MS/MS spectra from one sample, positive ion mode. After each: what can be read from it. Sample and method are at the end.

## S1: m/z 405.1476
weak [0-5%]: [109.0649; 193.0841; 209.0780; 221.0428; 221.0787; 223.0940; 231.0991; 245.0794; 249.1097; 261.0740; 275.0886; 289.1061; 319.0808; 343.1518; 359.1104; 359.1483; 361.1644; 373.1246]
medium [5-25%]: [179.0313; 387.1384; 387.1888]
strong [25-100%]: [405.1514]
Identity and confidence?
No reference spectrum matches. No formula scored well. Mass differences fit H2O to 387.1384. Small ions: 109.0649 C7H9O+. RT 219 s.

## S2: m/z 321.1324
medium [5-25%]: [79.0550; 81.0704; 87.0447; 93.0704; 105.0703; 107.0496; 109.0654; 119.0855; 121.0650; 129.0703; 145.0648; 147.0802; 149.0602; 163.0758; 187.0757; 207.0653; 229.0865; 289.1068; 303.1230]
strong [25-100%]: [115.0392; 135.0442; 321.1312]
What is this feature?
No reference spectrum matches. Formula candidates: C17H21O6+ 0.89. Top candidate: [M+H]+ of C17H20O6. Under C17H21O6+: fragments: 303.1230 C17H19O5+, 289.1068 C16H17O5+, 229.0865 C14H13O3+, 207.0653 C11H11O4+, 187.0757 C12H11O2+, 163.0758 C10H11O2+, 149.0602 C9H9O2+, 147.0802 C10H11O+, 145.0648 C10H9O+, 135.0442 C8H7O2+, 129.0703 C10H9+, 121.0650 C8H9O+, 119.0855 C9H11+, 115.0392 C5H7O3+, 109.0654 C7H9O+, 107.0496 C7H7O+, 105.0703 C8H9+, 93.0704 C7H9+, 87.0447 C4H7O2+, 81.0704 C6H9+, 79.0550 C6H7+. Mass differences fit H2O to 303.1230, CH4O to 289.1068. RT 220 s.

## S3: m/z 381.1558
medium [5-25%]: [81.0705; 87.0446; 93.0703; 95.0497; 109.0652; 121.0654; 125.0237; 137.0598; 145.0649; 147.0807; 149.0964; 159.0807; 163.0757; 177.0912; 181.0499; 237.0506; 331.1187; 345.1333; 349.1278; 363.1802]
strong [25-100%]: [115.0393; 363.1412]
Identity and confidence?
Ion formula probably C19H25O8+. A better scan would help confirm this. RT 218 s.
Assigned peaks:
81.0705: C6H9+
87.0446: C4H7O2+
93.0703: C7H9+
95.0497: C6H7O+
109.0652: C7H9O+
115.0393: C5H7O3+
121.0654: C8H9O+
125.0237: C6H5O3+
137.0598: C8H9O2+
145.0649: C10H9O+
147.0807: C10H11O+
149.0964: C10H13O+
159.0807: C11H11O+
163.0757: C10H11O2+
177.0912: C11H13O2+
181.0499: C9H9O4+
331.1187: C18H19O6+ (CH6O2 lost)
345.1333: C19H21O6+ (2 H2O lost)
349.1278: C18H21O7+ (CH4O lost)

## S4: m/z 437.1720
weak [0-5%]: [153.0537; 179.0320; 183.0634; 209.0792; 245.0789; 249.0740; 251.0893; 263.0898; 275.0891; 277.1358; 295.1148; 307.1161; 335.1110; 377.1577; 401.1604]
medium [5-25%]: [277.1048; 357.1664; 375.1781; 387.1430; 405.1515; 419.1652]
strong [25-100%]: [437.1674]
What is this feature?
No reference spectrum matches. No formula scored well. RT 219 s.

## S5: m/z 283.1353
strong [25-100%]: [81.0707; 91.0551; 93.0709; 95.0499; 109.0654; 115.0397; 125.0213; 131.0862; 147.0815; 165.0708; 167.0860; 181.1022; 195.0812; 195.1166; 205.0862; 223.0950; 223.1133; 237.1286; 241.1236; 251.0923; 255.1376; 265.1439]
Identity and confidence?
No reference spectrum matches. No formula scored well. Small ions: 165.0708 C13H9+, 131.0862 C10H11+, 115.0397 C5H7O3+, 109.0654 C7H9O+, 95.0499 C6H7O+, 91.0551 C7H7+, 81.0707 C6H9+. Often a marker: 91.0551 (benzyl or tropylium); isomers are possible. RT 216 s.

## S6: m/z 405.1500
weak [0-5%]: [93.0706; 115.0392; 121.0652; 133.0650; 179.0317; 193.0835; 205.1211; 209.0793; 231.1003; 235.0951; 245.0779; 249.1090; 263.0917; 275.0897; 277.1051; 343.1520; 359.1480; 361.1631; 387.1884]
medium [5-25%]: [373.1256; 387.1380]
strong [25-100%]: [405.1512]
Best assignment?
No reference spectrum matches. No formula scored well. Mass differences fit CH4O to 373.1256. Small ions: 121.0652 C8H9O+, 115.0392 C5H7O3+, 93.0706 C7H9+. RT 219 s.

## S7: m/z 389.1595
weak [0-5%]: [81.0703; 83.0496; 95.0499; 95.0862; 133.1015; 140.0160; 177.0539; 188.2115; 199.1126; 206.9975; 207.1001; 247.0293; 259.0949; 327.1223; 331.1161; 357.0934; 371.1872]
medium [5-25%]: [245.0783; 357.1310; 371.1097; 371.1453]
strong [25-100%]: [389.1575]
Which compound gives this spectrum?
Ion formula probably C19H26NaO7+. RT 215 s.
Assigned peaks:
81.0703: C6H9+
83.0496: C5H7O+
95.0499: C6H7O+
95.0862: C7H11+
133.1015: C10H13+
199.1126: C14H15O+ (C5H11NaO6 lost)
207.1001: C10H16NaO3+ (C9H10O4 lost)
245.0783: C12H14NaO4+ (C7H12O3 lost)
259.0949: C13H16NaO4+ (C6H10O3 lost)
331.1161: C16H20NaO6+ (C3H6O lost)
357.1310: C18H22NaO6+ (CH4O lost)
389.1575: C19H26NaO7+ precursor

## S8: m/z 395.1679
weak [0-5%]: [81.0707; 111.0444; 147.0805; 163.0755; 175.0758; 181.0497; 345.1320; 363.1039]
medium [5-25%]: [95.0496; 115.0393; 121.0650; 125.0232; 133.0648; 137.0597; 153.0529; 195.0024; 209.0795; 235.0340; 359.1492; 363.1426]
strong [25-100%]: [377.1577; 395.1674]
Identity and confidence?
Ion formula probably C18H28NaO8+. RT 218 s.
Assigned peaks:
81.0707: C6H9+
95.0496: C6H7O+
111.0444: C6H7O2+
115.0393: C5H7O3+
121.0650: C8H9O+
125.0232: C6H5O3+
133.0648: C9H9O+
137.0597: C8H9O2+
147.0805: C10H11O+
153.0529: C6H10NaO3+
163.0755: C10H11O2+
175.0758: C11H11O2+
181.0497: C9H9O4+
209.0795: C9H14NaO4+ (C9H14O4 lost)
363.1426: C17H24NaO7+ (CH4O lost)
377.1577: C18H26NaO7+ (H2O lost)
395.1674: C18H28NaO8+ precursor

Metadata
Organism or sample type: Stachytarpheta cayennensis
Mass spectrometer: Q Exactive
Preparation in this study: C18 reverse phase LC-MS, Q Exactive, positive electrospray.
Material: plant
Method: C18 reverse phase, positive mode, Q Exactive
Extract: methanol-water (4:1)
Latitude and longitude as deposited: 21.64 N, 158.07 W
Dataset: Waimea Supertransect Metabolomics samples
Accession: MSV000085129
